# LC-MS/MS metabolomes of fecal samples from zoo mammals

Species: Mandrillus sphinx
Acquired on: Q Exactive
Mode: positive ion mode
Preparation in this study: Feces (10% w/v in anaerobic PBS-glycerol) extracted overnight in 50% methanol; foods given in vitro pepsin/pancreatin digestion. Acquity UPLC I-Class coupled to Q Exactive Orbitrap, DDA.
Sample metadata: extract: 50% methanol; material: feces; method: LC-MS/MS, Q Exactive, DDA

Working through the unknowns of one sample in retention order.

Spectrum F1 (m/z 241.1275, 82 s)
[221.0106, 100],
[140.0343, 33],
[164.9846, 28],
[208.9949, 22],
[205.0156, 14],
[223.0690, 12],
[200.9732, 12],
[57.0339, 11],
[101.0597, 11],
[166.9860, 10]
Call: C9H21O7+; most likely C9H20O7 as [M+H]+. No structure assigned. Much of the strong signal is not assigned to this ion.

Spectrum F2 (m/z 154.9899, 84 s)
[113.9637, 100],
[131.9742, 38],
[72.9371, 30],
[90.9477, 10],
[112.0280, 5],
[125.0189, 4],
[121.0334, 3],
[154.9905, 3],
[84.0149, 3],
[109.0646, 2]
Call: Likely inorganic or metal-containing ion.

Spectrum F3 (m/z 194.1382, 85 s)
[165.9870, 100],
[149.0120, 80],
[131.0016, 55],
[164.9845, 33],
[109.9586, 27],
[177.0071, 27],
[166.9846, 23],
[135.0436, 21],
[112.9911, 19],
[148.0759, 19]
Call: Ion formula probably C8H20NO4+. Another ion of the same compound would help confirm this. Much of the strong signal is not assigned to this ion.

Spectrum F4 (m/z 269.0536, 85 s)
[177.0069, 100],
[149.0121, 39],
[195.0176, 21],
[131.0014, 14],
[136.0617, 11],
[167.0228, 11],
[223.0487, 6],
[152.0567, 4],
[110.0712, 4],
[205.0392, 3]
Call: Likely metal adduct ion.

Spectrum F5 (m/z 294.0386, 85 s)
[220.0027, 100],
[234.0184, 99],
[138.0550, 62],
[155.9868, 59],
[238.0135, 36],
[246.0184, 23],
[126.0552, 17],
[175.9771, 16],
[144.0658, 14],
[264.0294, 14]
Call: Probably not a sample metabolite as such: iron adduct ion, FeC9H18O7+. A better scan would help confirm this.

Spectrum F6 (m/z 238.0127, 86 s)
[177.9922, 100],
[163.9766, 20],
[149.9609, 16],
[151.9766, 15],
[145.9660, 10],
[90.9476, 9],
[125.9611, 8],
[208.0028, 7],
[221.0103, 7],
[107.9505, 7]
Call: Likely inorganic or metal-containing ion.

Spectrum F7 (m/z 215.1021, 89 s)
[82.0651, 100] "C5H8N+",
[196.1080, 42],
[215.1026, 37] "C9H15N2O4+ precursor",
[179.0812, 31] "C9H11N2O2+ (2 H2O lost)",
[197.0920, 31] "C9H13N2O3+ (H2O lost)",
[115.0503, 15] "C4H7N2O2+",
[149.9403, 13],
[161.0707, 12] "C9H9N2O+ (3 H2O lost)",
[137.0706, 12] "C7H9N2O+ (C2H6O3 lost)",
[197.1112, 11]
Call: C9H15N2O4+; most likely C9H14N2O4 as [M+H]+. No structure assigned.

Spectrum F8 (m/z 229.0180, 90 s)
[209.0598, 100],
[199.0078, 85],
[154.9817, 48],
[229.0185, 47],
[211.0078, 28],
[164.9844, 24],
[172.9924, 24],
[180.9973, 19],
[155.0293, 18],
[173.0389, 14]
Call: Mass differences fit H2O to 211.0078, CH2O to 199.0078.

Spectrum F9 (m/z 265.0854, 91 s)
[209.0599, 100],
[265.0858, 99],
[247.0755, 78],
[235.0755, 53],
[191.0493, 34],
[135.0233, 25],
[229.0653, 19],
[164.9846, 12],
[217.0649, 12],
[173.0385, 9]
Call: Probably not a sample metabolite as such: calcium adduct ion, CaC12H16N3Na+. A better scan would help confirm this.

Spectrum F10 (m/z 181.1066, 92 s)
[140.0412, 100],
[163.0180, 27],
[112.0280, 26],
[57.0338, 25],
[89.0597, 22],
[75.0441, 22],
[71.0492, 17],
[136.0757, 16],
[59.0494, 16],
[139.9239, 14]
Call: C7H17O5+; most likely C7H16O5 as [M+H]+. No structure assigned. Much of the strong signal is not assigned to this ion.

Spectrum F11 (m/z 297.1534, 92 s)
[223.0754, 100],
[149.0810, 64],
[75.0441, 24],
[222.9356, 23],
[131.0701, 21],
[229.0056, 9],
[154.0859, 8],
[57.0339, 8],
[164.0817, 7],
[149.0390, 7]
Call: Ion formula probably C12H25O8+. Much of the strong signal is not assigned to this ion.

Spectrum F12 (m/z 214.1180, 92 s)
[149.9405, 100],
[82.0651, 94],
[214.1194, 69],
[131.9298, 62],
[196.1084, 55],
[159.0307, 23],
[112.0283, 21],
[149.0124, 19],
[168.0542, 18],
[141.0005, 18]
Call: Ion formula probably C9H16N3O3+.

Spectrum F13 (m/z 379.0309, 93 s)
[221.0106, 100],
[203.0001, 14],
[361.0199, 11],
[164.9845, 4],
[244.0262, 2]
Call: Formula candidates: C16H12ClN2O7+ (score 0.19, explains 80%). Mass differences fit C6H8O6 to 203.0001.

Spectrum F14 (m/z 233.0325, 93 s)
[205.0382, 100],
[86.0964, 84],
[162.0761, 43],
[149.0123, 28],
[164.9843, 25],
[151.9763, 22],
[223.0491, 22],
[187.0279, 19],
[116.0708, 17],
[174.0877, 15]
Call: Probably not a sample metabolite as such: iron adduct ion, FeC5H13N4O3+.

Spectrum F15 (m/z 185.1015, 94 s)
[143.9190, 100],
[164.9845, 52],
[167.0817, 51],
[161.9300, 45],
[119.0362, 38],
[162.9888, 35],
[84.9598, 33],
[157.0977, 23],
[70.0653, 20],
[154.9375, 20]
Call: Fragments with one fitting formula: 70.0653 C4H8N+. Commonly read as 70.0653 (proline immonium), though other structures fit.

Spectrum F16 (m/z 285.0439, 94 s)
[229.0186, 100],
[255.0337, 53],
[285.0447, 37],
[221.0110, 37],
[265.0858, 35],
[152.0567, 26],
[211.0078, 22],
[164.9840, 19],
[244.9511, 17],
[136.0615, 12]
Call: Mass differences fit CH2O to 255.0337.

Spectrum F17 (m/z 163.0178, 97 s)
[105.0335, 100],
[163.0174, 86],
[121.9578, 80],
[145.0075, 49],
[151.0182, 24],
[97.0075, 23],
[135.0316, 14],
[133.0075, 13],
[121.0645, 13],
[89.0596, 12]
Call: Mass differences fit H2O to 145.0075, CH2O to 133.0075.

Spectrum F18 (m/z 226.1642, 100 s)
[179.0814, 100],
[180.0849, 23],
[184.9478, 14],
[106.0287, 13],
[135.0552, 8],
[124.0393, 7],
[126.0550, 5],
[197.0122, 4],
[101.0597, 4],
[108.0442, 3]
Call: No annotation.

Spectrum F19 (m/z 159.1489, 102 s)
[86.0964, 100] "C5H12N+ (C3H7NO lost)",
[159.1488, 89] "C8H19N2O+ precursor",
[142.1227, 83] "C8H16NO+ (NH3 lost)",
[113.9637, 36],
[86.0600, 15] "C4H8NO+ (C4H11N lost)",
[99.0552, 12],
[131.9743, 11],
[142.0864, 10],
[72.9372, 8],
[127.0220, 8]
Call: Tentatively C3:0 Cadaverine, CCC(=O)NCCCCCN (C8H18N2O, [M+H]+).
Candidates for C8H18N2O [M+H]+, with the chance of each: C3:0 Cadaverine, CCC(=O)NCCCCCN 0.62; not listed 0.38

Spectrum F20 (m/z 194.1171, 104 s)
[194.1175, 100] "C11H16NO2+ precursor",
[135.0440, 27] "C8H7O2+ (C3H9N lost)",
[164.9845, 20],
[148.0757, 16] "C9H10NO+ (C2H6O lost)",
[58.0654, 11] "C3H8N+",
[149.0120, 6],
[165.9865, 5],
[109.9587, 4],
[131.0016, 4],
[107.9597, 4]
Call: Ion formula probably C11H16NO2+.
Candidates for C11H16NO2 [M]+, with the chance of each: (4-carboxyphenyl)methyl-trimethylazanium, C[N+](C)(C)Cc1ccc(C(=O)O)cc1 0.30; (3-carboxyphenyl)methyl-trimethylazanium, C[N+](C)(C)Cc1cccc(C(=O)O)c1 0.20; not listed 0.50

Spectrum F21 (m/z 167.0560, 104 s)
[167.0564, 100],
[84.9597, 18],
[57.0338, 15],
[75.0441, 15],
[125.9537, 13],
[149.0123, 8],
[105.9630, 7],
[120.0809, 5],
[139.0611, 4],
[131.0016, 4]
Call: Mass differences fit CO to 139.0611. Fragments with one fitting formula: 139.0611 C5H7N4O+, 75.0441 C3H7O2+, 57.0338 C3H5O+.

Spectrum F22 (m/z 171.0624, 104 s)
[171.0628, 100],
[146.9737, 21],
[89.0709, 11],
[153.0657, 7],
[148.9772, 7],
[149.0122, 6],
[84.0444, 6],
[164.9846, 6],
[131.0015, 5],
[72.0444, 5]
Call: Ion formula probably C6H12NaO4+. Another ion of the same compound would help confirm this.

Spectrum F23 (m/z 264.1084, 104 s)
[264.1089, 100] "C11H14N5O3+ precursor",
[166.0724, 84] "C6H8N5O+ (C5H6O2 lost)",
[236.1140, 18] "C10H14N5O2+ (CO lost)",
[237.0642, 5],
[99.0440, 4] "C5H7O2+",
[149.0124, 4],
[223.0486, 3]
Call: C11H14N5O3+; most likely C11H13N5O3 as [M+H]+. No structure assigned.

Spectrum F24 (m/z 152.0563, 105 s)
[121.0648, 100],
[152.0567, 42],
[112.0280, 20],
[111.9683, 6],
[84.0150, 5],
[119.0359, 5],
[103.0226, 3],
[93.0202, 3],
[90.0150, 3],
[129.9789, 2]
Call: Ion formula probably C5H6N5O+. The call may need more than this one scan. Much of the strong signal is not assigned to this ion.

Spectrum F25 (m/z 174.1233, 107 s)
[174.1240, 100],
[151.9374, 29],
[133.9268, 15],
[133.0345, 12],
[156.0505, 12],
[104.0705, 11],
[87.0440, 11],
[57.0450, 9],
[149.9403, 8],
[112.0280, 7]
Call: C7H16N3O2+; most likely C7H15N3O2 as [M+H]+. No structure assigned.

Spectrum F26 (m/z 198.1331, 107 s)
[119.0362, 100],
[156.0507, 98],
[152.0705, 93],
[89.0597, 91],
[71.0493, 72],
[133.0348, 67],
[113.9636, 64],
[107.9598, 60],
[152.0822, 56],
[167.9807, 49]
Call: Composition C7H20NO5+; not identified further. A better scan would help confirm this. Much of the strong signal is not assigned to this ion.

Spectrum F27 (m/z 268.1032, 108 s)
[136.0618, 100] "C5H6N5+",
[177.0070, 13],
[152.0566, 10] "C5H6N5O+",
[149.0123, 6],
[195.0175, 4],
[167.0221, 2]
Call: Ion formula probably C10H14N5O4+.
Candidates for C10H13N5O4 [M+H]+, with the chance of each: 2-(hydroxymethyl)-5-(2-imino-1H-purin-9-yl)oxolane-3,4-diol, N=c1nc2c(c[nH]1)ncn2C1OC(CO)C(O)C1O 0.16; Adenosine, Nc1ncnc2c1ncn2C1OC(CO)C(O)C1O 0.09; 2-(6-aminopurin-9-yl)oxane-3,4,5-triol, Nc1ncnc2c1ncn2C1OCC(O)C(O)C1O 0.04; not listed 0.71

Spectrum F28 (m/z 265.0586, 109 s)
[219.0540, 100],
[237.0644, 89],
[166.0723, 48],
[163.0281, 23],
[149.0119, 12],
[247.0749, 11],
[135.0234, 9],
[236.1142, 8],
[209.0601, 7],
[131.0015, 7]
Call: Probably not a sample metabolite as such: calcium adduct ion, CaC8H17O7+.

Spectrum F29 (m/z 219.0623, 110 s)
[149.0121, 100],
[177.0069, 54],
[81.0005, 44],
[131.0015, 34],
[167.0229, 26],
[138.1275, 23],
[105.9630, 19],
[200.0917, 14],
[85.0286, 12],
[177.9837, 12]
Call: Fragments with one fitting formula: 85.0286 C4H5O2+.

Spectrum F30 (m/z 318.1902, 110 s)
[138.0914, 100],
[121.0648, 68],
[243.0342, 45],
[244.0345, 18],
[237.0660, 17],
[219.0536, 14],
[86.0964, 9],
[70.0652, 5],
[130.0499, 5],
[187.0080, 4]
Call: Fragments with one fitting formula: 138.0914 C8H12NO+, 121.0648 C8H9O+, 86.0964 C5H12N+.

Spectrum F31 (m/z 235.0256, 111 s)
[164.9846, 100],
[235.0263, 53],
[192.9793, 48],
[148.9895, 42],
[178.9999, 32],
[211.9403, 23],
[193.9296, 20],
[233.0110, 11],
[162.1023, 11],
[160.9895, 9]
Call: Probably not a sample metabolite as such: iron adduct ion, FeC7H15O5+. A better scan would help confirm this.

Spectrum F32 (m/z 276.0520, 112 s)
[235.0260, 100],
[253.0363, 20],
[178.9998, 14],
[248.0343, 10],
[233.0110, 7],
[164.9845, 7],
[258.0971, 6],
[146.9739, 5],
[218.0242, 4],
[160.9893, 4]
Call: Likely metal adduct ion.

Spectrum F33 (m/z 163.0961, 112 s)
[89.0597, 100] "C4H9O2+ (C3H6O2 lost)",
[71.0492, 75] "C4H7O+ (C3H8O3 lost)",
[105.0335, 65],
[57.0338, 64] "C3H5O+",
[121.9579, 54],
[75.0441, 48] "C3H7O2+ (C4H8O2 lost)",
[145.0076, 37],
[131.0703, 29] "C6H11O3+ (CH4O lost)",
[59.0494, 26] "C3H7O+",
[87.0440, 18] "C4H7O2+ (C3H8O2 lost)"
Call: C7H15O4+; most likely C7H14O4 as [M+H]+. No structure assigned.

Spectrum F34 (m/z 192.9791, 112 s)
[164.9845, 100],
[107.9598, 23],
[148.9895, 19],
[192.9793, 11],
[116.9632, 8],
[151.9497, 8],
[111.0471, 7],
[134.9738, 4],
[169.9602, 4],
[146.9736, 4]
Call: Likely inorganic or metal-containing ion.
